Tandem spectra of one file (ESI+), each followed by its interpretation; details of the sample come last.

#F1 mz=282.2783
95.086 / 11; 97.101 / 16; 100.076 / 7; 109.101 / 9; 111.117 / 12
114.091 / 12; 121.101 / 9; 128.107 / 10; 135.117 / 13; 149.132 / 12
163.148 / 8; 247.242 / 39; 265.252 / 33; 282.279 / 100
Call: A weak lead: FA 18:1 amide, C18H35NO, [M+H]+. RT 37.6 min.
Peak formulas, by exact mass: 95.086 = C7H11+; 97.101 = C7H13+; 100.076 = C5H10NO+; 109.101 = C8H13+; 111.117 = C8H15+; 114.091 = C6H12NO+; 121.101 = C9H13+; 128.107 = C7H14NO+; 135.117 = C10H15+; 149.132 = C11H17+; 247.242 = C18H31+ loss of H2O + NH3; 265.252 = C18H33O+ loss of NH3; 282.279 = C18H36NO+ (precursor)

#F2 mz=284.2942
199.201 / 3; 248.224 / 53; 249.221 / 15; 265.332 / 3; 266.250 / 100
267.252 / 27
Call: Tentative composition C18H38NO+. A better scan would help confirm this. Some main peaks are unassigned, so the spectrum may be mixed. RT 37.6 min.

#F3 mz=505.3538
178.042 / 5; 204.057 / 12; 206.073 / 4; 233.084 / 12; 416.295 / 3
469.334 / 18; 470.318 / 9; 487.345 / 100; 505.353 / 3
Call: Neutral losses: H2O to 487.345, 2 H2O to 469.334. Candidate ion formulas, none certain: C30H50ClN2O2+ (100% of fragment height). RT 37.7 min.

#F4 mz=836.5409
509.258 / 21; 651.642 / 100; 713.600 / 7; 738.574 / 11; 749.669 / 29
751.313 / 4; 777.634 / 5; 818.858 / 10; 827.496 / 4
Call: Ion formula C46H79NO10P+; adduct and structure open. A better scan would help confirm this. Some main peaks are unassigned, so the spectrum may be mixed. RT 37.8 min.

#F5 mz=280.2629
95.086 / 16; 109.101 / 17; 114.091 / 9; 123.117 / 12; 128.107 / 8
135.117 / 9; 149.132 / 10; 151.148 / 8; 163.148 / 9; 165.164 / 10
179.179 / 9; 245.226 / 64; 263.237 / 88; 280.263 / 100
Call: Probably FA 18:2 amide, C18H33NO, as [M+H]+. RT 37.8 min.
Peak formulas, by exact mass: 95.086 = C7H11+; 109.101 = C8H13+; 114.091 = C6H12NO+; 123.117 = C9H15+; 128.107 = C7H14NO+; 135.117 = C10H15+; 149.132 = C11H17+; 151.148 = C11H19+; 163.148 = C12H19+; 165.164 = C12H21+; 179.179 = C13H23+; 245.226 = C18H29+ loss of H2O + NH3; 263.237 = C18H31O+ loss of NH3; 280.263 = C18H34NO+ (precursor)

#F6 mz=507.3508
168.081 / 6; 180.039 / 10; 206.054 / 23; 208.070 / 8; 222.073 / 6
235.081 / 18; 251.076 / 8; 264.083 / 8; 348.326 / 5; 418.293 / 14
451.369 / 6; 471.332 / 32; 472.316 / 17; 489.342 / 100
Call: Neutral losses: H2O to 489.342, H2O + NH3 to 472.316, 2 H2O to 471.332. RT 37.8 min.

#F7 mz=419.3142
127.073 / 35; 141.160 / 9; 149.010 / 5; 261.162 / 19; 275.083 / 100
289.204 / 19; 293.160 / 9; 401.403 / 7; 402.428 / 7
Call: Ion formula C26H43O4+; adduct and structure open. A better scan would help confirm this. Some main peaks are unassigned, so the spectrum may be mixed. RT 38.2 min.

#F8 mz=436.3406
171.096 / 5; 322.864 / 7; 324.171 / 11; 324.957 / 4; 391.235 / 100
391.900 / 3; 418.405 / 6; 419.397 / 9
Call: Tentative composition C26H46NO4+. Some main peaks are unassigned, so the spectrum may be mixed. RT 38.2 min.

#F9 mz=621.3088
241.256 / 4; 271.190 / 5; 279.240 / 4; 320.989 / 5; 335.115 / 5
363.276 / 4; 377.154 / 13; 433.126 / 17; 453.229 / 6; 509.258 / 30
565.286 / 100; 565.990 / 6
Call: Ion formula C33H51O7P2+; adduct and structure open. A better scan would help confirm this. RT 38.3 min.

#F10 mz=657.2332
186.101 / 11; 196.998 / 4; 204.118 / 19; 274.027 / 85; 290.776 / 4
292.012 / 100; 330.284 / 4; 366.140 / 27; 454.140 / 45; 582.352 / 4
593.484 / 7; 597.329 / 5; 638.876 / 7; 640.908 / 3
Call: Tentative composition C25H41N2O18+. A better scan would help confirm this. RT 38.4 min.
Structure candidates for C25H42N2O19 [M+H-H2O]+, most likely first: 6'-SLN, CC(=O)NC1C(O)OC(CO)C(OC2OC(COC3(C(=O)O)CC(O)C(NC(C)=O)C(C(O)C(O)CO)O3)C(O)C(O)C2O)C1O, p=6%; beta-Galp-(1->3)-[beta-Neup5Ac-(2->6)]-GalpNAc, CC(=O)NC1C(O)CC(OCC2OC(O)C(NC(C)=O)C(OC3OC(CO)C(O)C(O)C3O)C2O)(C(=O)O)OC1C(O)C(O)CO, p=5%; something else, p=89%
Peak formulas, by exact mass: 366.140 = C14H24NO10+; 454.140 = C13H28NO16+

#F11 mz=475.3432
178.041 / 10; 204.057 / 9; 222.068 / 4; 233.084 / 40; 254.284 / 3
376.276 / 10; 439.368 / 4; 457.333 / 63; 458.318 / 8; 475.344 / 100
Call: Neutral losses: NH3 to 458.318, H2O to 457.333. Candidate ion formulas, none certain: C29H48ClN2O+ (100% of fragment height). RT 38.6 min.

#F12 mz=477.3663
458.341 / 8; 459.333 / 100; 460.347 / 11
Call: Tentative composition C28H49N2O4+. A better scan would help confirm this. RT 38.7 min.
Peak formulas, by exact mass: 459.333 = C28H45NO4+•

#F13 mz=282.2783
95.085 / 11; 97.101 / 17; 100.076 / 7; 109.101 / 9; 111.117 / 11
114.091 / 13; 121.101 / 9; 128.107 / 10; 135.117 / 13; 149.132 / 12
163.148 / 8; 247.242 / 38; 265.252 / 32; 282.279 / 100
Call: A weak lead: FA 18:1 amide, C18H35NO, [M+H]+. RT 38.7 min.
Peak formulas, by exact mass: 95.085 = C7H11+; 97.101 = C7H13+; 100.076 = C5H10NO+; 109.101 = C8H13+; 111.117 = C8H15+; 114.091 = C6H12NO+; 121.101 = C9H13+; 128.107 = C7H14NO+; 135.117 = C10H15+; 149.132 = C11H17+; 247.242 = C18H31+ loss of H2O + NH3; 265.252 = C18H33O+ loss of NH3; 282.279 = C18H36NO+ (precursor)

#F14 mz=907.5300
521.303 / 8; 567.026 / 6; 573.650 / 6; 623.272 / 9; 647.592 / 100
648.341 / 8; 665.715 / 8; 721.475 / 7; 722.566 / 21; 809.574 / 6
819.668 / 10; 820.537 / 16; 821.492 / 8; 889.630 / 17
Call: Tentative composition C49H80O13P+. A better scan would help confirm this. Some main peaks are unassigned, so the spectrum may be mixed. RT 38.8 min.

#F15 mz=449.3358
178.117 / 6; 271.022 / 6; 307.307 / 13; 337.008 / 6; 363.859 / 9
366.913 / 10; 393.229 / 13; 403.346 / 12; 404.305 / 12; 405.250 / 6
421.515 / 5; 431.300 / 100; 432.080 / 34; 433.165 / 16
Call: Tentative composition C26H45N2O4+. A better scan would help confirm this. RT 38.8 min.

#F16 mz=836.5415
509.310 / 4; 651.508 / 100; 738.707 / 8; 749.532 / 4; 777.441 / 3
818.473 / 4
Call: Tentative composition C46H79NO10P+. RT 38.9 min.
Peak formulas, by exact mass: 651.508 = C39H72O5P+

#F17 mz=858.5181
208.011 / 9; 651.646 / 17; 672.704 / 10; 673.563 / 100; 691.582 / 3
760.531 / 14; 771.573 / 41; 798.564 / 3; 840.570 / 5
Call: Ion C46H78NNaO10P+, likely [M+Na]+ of C46H78NO10P; structure open. Class: Glycerophospholipids. A better scan would help confirm this. RT 38.9 min.

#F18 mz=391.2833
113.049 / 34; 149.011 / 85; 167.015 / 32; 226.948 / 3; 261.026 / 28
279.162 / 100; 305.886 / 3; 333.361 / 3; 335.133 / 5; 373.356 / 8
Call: Tentative composition C24H39O4+. A better scan would help confirm this. Some main peaks are unassigned, so the spectrum may be mixed. RT 39.0 min.

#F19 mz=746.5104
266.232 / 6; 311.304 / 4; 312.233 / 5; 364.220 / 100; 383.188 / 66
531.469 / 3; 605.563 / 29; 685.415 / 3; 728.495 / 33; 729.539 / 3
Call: Ion formula C43H73NO7P+; adduct and structure open. Class: Glycerophospholipids. A better scan would help confirm this. RT 39.1 min.
Peak formulas, by exact mass: 312.233 = C21H30NO+; 383.188 = C26H25NO2+•

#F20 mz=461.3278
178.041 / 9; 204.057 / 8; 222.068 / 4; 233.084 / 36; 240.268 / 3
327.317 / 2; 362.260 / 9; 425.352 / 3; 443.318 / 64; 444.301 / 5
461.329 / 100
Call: Neutral losses: H2O to 443.318. Candidate ion formulas, none certain: C28H46ClN2O+ (87% of fragment height). RT 39.1 min.

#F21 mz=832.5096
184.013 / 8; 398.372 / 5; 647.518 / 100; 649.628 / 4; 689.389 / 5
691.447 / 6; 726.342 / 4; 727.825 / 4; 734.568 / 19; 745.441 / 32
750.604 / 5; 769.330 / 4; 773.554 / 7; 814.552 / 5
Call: Probably PS 40:8, C46H74NO10P, as [M+H]+. A better scan would help confirm this. RT 39.2 min.
Peak formulas, by exact mass: 691.447 = C43H64O5P+; 745.441 = C42H66O9P+ loss of C4H9NO

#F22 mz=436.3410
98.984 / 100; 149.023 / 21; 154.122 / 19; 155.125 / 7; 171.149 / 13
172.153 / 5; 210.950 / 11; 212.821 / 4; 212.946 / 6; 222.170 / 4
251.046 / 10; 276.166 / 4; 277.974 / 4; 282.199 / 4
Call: Tentative composition C26H46NO4+. A better scan would help confirm this. Some main peaks are unassigned, so the spectrum may be mixed. RT 39.2 min.

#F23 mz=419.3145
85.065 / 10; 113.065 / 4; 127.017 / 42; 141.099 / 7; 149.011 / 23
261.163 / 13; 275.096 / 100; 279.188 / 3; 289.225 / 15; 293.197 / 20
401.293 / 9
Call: Tentative composition C26H43O4+. A better scan would help confirm this. Some main peaks are unassigned, so the spectrum may be mixed. RT 39.3 min.

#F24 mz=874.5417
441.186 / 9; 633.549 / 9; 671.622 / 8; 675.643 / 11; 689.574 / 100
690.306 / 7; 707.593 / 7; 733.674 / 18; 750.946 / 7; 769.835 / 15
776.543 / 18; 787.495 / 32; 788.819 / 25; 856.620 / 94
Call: Tentative composition C45H81NO13P+. This ion alone may not settle the call. RT 39.3 min.

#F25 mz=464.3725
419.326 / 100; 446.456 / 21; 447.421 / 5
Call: Ion formula C28H50NO4+; adduct and structure open. A better scan would help confirm this. Some main peaks are unassigned, so the spectrum may be mixed. RT 39.4 min.

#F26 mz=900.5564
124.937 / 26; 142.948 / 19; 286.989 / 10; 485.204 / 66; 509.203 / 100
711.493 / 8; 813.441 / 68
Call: Tentative composition C47H83NO13P+. This ion alone may not settle the call. RT 39.5 min.

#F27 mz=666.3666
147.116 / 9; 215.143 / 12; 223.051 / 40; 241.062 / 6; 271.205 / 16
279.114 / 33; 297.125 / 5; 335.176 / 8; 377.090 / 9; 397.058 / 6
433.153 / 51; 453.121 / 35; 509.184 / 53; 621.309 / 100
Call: Neutral losses: C2H7N to 621.309. Small ions: 147.116 C11H15+. Candidate ion formulas, none certain: C35H58NO7P2+ (95% of fragment height). RT 39.6 min.

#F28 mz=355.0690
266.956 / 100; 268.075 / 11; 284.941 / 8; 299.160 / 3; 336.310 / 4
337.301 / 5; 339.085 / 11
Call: Likely inorganic or metal-containing ion. RT 39.7 min.

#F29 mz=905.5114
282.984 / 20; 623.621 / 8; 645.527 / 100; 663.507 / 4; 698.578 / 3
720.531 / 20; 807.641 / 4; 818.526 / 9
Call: Ion C47H79NaO13P+, likely [M+Na]+ of C47H79O13P; structure open. Class: Glycerophospholipids. A better scan would help confirm this. RT 39.8 min.
Peak formulas, by exact mass: 645.527 = C37H73O8+

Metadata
Species: Mus musculus
Acquired on: LTQ Orbitrap Velos
Extract: MPLEx chloroform/methanol, lipid phase
Treatment: mock (PBS)
Strain: C57BL/6J
Method: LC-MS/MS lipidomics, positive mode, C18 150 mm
Material: brain cortex
Time: 2 days
Project: Mouse cortex lipidome response to West Nile Virus
Keywords: omics, lipidomics, WNV
MassIVE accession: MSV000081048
